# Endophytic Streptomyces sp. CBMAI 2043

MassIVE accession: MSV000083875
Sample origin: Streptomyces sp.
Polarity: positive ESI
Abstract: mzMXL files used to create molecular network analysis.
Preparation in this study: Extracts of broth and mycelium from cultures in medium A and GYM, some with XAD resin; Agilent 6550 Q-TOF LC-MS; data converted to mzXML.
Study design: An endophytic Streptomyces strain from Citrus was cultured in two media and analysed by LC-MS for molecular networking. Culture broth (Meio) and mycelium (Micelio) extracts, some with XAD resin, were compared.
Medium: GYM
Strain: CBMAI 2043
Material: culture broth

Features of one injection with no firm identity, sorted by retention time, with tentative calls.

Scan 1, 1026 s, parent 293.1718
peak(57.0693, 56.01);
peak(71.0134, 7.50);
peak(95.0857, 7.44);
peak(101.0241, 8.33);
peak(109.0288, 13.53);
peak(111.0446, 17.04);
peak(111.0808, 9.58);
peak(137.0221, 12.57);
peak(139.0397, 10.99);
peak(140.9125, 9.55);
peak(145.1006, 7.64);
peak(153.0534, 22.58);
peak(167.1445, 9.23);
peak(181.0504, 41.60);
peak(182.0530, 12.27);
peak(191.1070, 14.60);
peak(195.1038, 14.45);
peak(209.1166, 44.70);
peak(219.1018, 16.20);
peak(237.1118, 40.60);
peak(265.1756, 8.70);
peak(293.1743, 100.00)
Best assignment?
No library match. Tentative formulas, best first: C17H25O4+, score 0.66. Top candidate: [M+H]+ of C17H24O4. If C17H25O4+: peaks explained: 237.1118 C13H17O4+, 219.1018 C13H15O3+, 209.1166 C12H17O3+, 191.1070 C12H15O2+, 181.0504 C9H9O4+, 145.1006 C11H13+, 139.0397 C7H7O3+, 111.0808 C7H11O+, 111.0446 C6H7O2+, 109.0288 C6H5O2+, 101.0241 C4H5O3+, 95.0857 C7H11+, 71.0134 C3H3O2+, 57.0693 C4H9+. Neutral losses: C4H8 to 237.1118.

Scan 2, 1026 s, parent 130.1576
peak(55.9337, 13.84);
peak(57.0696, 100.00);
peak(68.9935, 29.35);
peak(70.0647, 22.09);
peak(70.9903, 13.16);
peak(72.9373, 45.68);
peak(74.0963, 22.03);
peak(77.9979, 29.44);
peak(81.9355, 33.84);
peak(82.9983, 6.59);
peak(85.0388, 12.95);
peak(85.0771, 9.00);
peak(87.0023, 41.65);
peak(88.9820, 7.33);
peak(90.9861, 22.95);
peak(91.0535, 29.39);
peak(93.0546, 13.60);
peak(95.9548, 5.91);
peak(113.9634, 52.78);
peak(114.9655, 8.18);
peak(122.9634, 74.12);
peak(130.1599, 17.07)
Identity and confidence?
Ion formula probably C8H20N+. Much of the strong signal is not assigned to this ion.

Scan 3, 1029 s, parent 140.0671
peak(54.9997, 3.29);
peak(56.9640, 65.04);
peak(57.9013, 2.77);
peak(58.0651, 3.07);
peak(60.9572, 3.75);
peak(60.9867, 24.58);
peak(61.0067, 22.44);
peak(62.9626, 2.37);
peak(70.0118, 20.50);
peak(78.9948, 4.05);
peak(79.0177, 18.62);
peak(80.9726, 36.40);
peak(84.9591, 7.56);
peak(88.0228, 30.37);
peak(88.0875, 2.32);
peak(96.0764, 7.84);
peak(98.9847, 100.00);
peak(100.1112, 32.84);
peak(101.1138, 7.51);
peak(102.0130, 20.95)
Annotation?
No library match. No formula scored well.

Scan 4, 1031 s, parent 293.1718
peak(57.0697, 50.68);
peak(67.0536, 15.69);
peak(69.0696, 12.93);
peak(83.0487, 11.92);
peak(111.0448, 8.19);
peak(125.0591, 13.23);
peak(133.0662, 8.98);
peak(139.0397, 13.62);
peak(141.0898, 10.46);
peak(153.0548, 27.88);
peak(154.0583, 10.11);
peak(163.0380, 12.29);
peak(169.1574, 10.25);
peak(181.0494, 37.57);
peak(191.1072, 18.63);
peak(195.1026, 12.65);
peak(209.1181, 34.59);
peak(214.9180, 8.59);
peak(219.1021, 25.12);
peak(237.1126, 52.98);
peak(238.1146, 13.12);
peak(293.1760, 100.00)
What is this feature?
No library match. Tentative formulas, best first: C17H25O4+, score 0.71. Top candidate: [M+H]+ of C17H24O4. If C17H25O4+: fragment formulas: 237.1126 C13H17O4+, 219.1021 C13H15O3+, 209.1181 C12H17O3+, 191.1072 C12H15O2+, 181.0494 C9H9O4+, 163.0380 C9H7O3+, 153.0548 C8H9O3+, 139.0397 C7H7O3+, 125.0591 C7H9O2+, 111.0448 C6H7O2+, 83.0487 C5H7O+, 69.0696 C5H9+, 67.0536 C5H7+, 57.0697 C4H9+. Neutral losses: C4H8 to 237.1126.

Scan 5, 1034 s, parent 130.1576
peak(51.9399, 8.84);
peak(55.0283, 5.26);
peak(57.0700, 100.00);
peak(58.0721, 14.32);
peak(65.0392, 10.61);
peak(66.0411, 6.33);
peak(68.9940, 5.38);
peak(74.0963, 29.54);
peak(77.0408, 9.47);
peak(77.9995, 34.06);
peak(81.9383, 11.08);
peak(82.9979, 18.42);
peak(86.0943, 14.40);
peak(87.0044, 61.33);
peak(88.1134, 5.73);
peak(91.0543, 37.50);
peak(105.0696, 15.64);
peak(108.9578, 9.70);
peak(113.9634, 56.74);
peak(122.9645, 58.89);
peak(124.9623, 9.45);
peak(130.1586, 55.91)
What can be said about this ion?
Ion formula probably C8H20N+. Much of the strong signal is not assigned to this ion.

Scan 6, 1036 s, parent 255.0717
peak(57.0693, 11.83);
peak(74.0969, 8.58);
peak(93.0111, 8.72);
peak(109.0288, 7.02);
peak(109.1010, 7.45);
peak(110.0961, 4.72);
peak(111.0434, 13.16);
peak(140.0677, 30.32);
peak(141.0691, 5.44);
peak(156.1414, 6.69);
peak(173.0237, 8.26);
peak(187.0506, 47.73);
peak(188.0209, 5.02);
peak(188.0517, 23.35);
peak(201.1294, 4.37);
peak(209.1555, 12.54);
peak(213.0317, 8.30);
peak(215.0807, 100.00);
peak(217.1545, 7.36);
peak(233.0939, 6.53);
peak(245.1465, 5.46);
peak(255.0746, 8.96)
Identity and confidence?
[M+Na]+ of C12H12N2O3; best candidate, uncertain: nalidixic acid, CCn1cc(C(=O)O)c(=O)c2ccc(C)nc21. Likely class: Diazanaphthalenes.
Peaks: 57.0693: C4H9+; 109.0288: C6H5O2+; 111.0434: C6H7O2+; 187.0506: C10H7N2O2+ (loss of C2H5NaO); 215.0807: C12H11N2O2+ (loss of HNaO); 255.0746: C12H12N2NaO3+ (precursor)
Chance of each structure for C12H12N2O3 [M+Na]+: nalidixic acid, CCn1cc(C(=O)O)c(=O)c2ccc(C)nc21: 0.61; 1,5-dimethyl-3-oxo-2-phenylpyrazole-4-carboxylic acid, Cc1c(C(=O)O)c(=O)n(-c2ccccc2)n1C: 0.06; other: 0.33

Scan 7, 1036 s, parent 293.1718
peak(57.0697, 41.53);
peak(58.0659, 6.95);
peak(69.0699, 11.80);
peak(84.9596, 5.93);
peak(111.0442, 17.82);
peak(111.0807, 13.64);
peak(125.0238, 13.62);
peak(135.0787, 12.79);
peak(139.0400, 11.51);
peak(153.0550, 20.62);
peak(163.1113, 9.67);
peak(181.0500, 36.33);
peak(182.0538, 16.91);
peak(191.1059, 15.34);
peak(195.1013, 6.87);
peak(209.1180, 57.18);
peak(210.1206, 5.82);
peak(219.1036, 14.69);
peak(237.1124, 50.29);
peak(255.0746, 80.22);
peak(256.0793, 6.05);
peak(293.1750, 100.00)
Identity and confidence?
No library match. No formula scored well. Neutral losses: C4H8 to 237.1124. By mass alone: 111.0807 C7H11O+, 111.0442 C6H7O2+, 69.0699 C5H9+, 58.0659 C3H8N+, 57.0697 C4H9+.

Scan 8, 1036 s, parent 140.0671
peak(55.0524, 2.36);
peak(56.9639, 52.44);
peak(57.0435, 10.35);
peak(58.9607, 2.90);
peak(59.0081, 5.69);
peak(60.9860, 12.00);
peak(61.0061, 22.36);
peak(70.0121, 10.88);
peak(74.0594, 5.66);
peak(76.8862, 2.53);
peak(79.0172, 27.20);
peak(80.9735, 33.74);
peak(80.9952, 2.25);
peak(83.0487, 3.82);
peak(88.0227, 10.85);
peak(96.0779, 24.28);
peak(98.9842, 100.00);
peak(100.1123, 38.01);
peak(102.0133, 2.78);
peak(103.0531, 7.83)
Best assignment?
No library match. No formula scored well. Neutral losses: CO2 to 96.0779. By mass alone: 74.0594 C3H8NO+.
